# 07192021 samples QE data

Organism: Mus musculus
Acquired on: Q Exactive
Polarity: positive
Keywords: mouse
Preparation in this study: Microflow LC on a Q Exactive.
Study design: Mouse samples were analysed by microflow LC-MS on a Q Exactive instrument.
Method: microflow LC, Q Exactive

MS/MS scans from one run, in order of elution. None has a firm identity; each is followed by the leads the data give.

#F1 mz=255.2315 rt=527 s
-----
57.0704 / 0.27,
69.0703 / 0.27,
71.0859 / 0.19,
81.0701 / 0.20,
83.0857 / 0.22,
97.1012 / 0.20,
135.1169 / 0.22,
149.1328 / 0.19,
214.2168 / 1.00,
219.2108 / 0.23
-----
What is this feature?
Composition C16H31O2+; not identified further.
Assigned peaks: 57.0704 C4H9+ loss of C12H22O2 | 69.0703 C5H9+ loss of C11H22O2 | 71.0859 C5H11+ loss of C11H20O2 | 81.0701 C6H9+ loss of C10H22O2 | 83.0857 C6H11+ loss of C10H20O2 | 97.1012 C7H13+ loss of C9H18O2 | 135.1169 C10H15+ loss of C6H16O2 | 219.2108 C16H27+ loss of 2 H2O

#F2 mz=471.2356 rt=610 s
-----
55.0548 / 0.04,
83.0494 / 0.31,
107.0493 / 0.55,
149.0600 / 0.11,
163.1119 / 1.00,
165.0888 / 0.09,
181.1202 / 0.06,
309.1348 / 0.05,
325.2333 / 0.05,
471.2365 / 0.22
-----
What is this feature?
Not annotated.

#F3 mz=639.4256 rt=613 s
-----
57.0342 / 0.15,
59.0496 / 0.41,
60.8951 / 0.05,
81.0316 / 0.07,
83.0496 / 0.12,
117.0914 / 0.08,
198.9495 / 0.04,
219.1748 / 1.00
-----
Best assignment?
Best ion formula, uncertain: C39H59O7+. This ion alone may not settle the call.
Assigned peaks: 57.0342 C3H5O+ | 59.0496 C3H7O+ | 83.0496 C5H7O+ | 117.0914 C6H13O2+ | 219.1748 C15H23O+
